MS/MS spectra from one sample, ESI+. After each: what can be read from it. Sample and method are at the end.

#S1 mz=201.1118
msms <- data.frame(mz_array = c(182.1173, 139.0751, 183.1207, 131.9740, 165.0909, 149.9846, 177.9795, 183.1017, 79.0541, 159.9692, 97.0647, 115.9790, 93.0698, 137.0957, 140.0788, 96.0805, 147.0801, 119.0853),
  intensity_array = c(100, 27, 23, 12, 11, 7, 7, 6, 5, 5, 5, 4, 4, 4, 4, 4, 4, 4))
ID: Likely formula C10H16O4 ([M+H]+, ion C10H17O4+). Much of the strong signal is not assigned to this ion. It comes off at 32 s.

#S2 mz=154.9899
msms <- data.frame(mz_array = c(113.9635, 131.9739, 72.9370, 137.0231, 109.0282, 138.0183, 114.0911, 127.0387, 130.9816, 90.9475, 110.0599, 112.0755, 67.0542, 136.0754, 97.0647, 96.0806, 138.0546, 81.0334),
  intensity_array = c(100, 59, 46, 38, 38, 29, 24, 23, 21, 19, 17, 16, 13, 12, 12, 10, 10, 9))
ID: Likely iron adduct ion: FeC4H7N2O+. It comes off at 32 s.

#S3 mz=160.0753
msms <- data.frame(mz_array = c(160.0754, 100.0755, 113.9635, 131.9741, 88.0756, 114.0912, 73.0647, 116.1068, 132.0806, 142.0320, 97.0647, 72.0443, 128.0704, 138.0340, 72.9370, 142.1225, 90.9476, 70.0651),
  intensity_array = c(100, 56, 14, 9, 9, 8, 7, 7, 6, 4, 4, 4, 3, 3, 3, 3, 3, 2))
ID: Best ion formula, uncertain: C10H10NO+. It comes off at 31 s.

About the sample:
Organism or sample type: Alternaria
Instrument: Q Exactive
Preparation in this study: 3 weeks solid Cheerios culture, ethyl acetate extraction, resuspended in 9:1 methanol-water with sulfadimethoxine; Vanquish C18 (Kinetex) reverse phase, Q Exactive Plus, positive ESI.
Extract: ethyl acetate
Time: 3 weeks
Method: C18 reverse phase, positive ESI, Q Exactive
Material: fungal culture extract
Study: Chemical and Genetic Fungal Diversity
